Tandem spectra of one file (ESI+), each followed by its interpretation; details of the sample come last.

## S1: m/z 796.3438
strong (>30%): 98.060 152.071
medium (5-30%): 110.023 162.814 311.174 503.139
Small ions: 152.071 C8H10NO2+, 110.023 C5H4NO2+, 98.060 C5H8NO+. Retention 8.7 min.

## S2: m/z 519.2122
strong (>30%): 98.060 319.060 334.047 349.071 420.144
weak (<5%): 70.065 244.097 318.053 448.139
Tentative formulas, best first: C29H31N2O7+, score 0.15. Small ions: 98.060 C5H8NO+. Retention 8.8 min.

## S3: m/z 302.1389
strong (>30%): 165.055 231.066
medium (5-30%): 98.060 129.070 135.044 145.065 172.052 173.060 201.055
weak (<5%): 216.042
Tentatively COc1cc2c(cc1C=CC=CC(=O)N1CCCC1)OCO2 or a related isomer (C17H19NO4, [M+H]+). Likely class: Benzodioxoles. Estimated probability 0.51. Retention 8.8 min.
Peaks:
- 98.060: C5H8NO+
- 129.070: C10H9+
- 135.044: C8H7O2+
- 145.065: C10H9O+
- 165.055: C9H9O3+
- 173.060: C11H9O2+
- 201.055: C12H9O3+
- 231.066: C13H11O4+
Chance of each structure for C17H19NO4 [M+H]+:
- 36% COc1cc2c(cc1C=CC=CC(=O)N1CCCC1)OCO2
- 64% other

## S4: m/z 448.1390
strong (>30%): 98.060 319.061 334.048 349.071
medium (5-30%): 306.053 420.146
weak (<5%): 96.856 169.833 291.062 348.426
Tentative formulas, best first: C25H22NO7+, score 0.72. Assuming C25H22NO7+: assigned ions: 420.146 C24H22NO6+, 349.071 C20H13O6+, 319.061 C19H11O5+, 98.060 C5H8NO+. Retention 8.8 min.

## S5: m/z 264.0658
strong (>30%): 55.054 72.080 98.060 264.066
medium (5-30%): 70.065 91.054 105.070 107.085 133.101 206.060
Tentative formulas, best first: C16H10NO3+, score 0.83. Small ions: 98.060 C5H8NO+, 72.080 C4H10N+, 70.065 C4H8N+, 55.054 C4H7+. Retention 8.8 min.

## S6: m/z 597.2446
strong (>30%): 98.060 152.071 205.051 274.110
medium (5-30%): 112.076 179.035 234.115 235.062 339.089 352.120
Small ions: 112.076 C6H10NO+, 98.060 C5H8NO+. Retention 8.8 min.

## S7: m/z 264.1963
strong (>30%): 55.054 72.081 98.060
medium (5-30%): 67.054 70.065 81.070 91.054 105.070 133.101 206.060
Likely formula C16H25NO2 ([M+H]+, ion C16H26NO2+). Estimated probability 0.74. Retention 8.8 min.
Peaks:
- 55.054: C4H7+
- 67.054: C5H7+
- 70.065: C4H8N+
- 72.081: C4H10N+
- 81.070: C6H9+
- 91.054: C7H7+
- 98.060: C5H8NO+
- 105.070: C8H9+
- 133.101: C10H13+

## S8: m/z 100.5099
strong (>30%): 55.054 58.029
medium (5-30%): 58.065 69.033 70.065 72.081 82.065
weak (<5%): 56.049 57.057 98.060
Not annotated. Retention 8.8 min.

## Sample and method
Organism or sample type: Piper
MS platform: Orbitrap ID-X
Preparation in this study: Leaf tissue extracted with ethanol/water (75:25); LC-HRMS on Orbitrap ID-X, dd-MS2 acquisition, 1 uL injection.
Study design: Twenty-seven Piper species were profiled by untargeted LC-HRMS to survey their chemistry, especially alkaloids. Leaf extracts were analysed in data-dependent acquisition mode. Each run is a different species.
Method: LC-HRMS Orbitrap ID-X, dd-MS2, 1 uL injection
Material: leaf
Extract: ethanol/water 75:25
Project: Piper Plants LC-HRMS Screening
MassIVE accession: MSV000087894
